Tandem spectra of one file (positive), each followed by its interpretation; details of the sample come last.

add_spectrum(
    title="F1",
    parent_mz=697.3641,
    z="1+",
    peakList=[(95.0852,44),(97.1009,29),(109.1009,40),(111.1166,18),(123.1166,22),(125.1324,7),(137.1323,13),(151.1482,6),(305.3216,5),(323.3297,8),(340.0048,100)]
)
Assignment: By mass alone: 151.1482 C11H19+, 137.1323 C10H17+, 125.1324 C9H17+, 123.1166 C9H15+, 111.1166 C8H15+, 109.1009 C8H13+, 97.1009 C7H13+, 95.0852 C7H11+. tR 59.3 min.

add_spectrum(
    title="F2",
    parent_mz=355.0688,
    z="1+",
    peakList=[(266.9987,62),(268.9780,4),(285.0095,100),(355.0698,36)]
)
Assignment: Reads as siloxane background ion. Estimated probability 0.95. tR 58.7 min.

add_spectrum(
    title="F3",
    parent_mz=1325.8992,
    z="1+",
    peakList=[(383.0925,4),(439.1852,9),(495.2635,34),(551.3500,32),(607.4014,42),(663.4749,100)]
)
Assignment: Tentative composition C84H127O8P2+. Another ion of the same compound would help confirm this. Much of the strong signal is not assigned to this ion. tR 58.9 min.

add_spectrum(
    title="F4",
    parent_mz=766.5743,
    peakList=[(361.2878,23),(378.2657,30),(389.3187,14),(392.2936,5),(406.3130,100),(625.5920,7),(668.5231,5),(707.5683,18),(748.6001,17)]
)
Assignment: Composition C44H81NO7P+; not identified further. This scan alone may not settle the call. tR 59.1 min.

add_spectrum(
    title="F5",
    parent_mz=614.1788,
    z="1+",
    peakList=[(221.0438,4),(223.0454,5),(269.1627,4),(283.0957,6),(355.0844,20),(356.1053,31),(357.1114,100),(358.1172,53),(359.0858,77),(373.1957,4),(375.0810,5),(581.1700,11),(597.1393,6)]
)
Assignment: Formula candidates: C29H32N3O10S+ (score 0.13, explains 90%). tR 58.7 min.

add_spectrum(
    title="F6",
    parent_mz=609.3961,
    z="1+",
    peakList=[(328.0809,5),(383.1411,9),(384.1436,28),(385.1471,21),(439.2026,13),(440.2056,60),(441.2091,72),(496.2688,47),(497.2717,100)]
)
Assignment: Tentative composition C38H56O4P+. The selected precursor is its M+2 isotope peak. tR 59.0 min.

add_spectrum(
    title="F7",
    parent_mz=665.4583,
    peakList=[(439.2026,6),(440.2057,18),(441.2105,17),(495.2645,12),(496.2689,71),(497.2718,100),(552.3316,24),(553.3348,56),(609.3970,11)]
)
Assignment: Tentative composition C42H64O4P+. The selected precursor is its M+2 isotope peak. tR 58.8 min.

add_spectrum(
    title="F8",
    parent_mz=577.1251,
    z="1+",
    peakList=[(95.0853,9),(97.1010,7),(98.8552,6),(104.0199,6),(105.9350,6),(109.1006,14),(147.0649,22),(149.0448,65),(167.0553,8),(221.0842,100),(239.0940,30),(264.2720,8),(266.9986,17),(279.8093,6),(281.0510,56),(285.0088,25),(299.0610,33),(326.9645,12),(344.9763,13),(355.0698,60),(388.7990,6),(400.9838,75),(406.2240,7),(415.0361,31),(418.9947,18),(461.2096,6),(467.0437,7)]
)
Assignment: By mass alone: 147.0649 C6H11O4+, 109.1006 C8H13+, 97.1010 C7H13+, 95.0853 C7H11+. tR 58.7 min.

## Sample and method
Species: Homo sapiens
Mass spectrometer: LTQ Orbitrap Velos
Study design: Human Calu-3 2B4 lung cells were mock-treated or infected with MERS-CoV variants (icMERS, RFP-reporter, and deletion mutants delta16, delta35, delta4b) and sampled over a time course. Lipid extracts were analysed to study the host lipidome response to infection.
Time: 3 hours
Material: Calu-3 2B4 cells
Method: lipidomics, positive mode
Treatment: MERS-CoV delta35 mutant infection
Data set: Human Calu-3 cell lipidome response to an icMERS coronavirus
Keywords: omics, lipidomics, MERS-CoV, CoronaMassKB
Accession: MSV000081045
